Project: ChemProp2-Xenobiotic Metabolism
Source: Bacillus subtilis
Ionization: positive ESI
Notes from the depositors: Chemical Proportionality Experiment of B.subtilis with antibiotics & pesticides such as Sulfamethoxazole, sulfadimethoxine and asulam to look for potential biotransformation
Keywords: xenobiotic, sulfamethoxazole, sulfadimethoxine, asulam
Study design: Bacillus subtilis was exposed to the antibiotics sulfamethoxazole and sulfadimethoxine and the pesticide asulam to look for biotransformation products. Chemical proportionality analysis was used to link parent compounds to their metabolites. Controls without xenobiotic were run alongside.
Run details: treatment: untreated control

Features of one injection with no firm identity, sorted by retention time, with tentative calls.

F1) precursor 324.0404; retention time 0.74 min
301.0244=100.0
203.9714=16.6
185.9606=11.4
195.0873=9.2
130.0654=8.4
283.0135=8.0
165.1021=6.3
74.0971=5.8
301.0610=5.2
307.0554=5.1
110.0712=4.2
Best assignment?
By mass alone: 130.0654 C9H8N+.

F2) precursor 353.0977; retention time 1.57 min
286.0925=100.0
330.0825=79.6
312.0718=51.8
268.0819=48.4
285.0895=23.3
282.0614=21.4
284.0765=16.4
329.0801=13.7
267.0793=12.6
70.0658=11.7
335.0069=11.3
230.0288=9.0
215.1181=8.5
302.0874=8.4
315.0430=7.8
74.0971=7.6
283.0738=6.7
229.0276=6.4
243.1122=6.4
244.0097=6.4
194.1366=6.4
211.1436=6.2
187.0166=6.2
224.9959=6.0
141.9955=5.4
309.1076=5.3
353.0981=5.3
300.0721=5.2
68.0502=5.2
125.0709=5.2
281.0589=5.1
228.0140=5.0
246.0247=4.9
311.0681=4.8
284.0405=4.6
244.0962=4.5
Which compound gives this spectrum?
Likely iron adduct ion: FeC15H25N2O2S+.

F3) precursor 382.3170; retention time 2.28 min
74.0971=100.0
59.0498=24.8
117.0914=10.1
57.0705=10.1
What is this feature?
By mass alone: 117.0914 C6H13O2+, 74.0971 C4H12N+.

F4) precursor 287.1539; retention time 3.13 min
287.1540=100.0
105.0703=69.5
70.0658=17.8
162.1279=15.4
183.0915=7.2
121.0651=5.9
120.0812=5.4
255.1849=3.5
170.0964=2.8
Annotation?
By mass alone: 162.1279 C11H16N+, 121.0651 C8H9O+, 120.0812 C8H10N+, 105.0703 C8H9+. Formula candidates: C20H19N2+ (55% of fragment height); C12H23N4O2S+ (71% of fragment height).

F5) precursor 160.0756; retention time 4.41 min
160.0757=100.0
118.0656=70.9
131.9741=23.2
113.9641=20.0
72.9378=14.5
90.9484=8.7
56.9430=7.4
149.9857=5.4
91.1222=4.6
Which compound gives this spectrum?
Ion C10H10NO+, likely [M+H]+ of C10H9NO; structure open.

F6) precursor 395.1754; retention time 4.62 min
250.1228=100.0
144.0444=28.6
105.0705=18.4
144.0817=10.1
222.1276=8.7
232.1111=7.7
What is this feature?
Formula candidates: C26H23N2O2+ (79% of fragment height); C18H27N4O4S+ (79% of fragment height). Top candidate: [M+H]+ of C26H22N2O2. Under C26H23N2O2+: fragments: 250.1228 C17H16NO+, 222.1276 C16H16N+, 144.0817 C10H10N+, 144.0444 C9H6NO+, 105.0705 C8H9+.

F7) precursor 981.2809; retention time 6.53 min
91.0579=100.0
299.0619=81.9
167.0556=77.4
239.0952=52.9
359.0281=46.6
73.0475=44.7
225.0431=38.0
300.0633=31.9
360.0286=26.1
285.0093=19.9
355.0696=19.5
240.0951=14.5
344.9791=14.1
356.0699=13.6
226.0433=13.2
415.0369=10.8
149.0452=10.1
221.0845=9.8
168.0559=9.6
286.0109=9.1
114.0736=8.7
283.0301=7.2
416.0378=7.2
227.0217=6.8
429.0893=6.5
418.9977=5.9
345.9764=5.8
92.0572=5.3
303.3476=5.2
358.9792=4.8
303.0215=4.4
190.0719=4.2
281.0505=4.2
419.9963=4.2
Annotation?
Likely siloxane background ion.

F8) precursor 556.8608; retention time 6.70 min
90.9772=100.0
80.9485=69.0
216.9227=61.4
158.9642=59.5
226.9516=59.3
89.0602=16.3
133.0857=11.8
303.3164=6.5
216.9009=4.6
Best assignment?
Likely inorganic or metal-containing ion.

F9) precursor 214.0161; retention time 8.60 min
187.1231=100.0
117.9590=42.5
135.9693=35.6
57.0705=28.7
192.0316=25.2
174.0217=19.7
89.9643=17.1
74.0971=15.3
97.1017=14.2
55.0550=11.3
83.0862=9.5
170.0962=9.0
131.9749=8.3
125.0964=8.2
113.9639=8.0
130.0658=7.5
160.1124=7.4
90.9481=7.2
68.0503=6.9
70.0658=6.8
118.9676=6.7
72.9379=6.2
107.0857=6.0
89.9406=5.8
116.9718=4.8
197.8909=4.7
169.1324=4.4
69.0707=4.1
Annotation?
Losses from the precursor: C6H6 to 135.9693.

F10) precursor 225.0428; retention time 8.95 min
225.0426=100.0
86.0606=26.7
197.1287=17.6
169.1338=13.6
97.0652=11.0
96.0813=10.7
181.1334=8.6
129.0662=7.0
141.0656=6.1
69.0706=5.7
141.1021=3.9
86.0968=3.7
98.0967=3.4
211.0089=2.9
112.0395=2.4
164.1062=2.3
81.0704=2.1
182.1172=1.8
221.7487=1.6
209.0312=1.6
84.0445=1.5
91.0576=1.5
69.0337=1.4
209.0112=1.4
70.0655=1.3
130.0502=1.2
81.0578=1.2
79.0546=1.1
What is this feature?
By mass alone: 112.0395 C5H6NO2+, 97.0652 C6H9O+, 86.0606 C4H8NO+, 84.0445 C4H6NO+, 81.0704 C6H9+, 69.0337 C4H5O+.
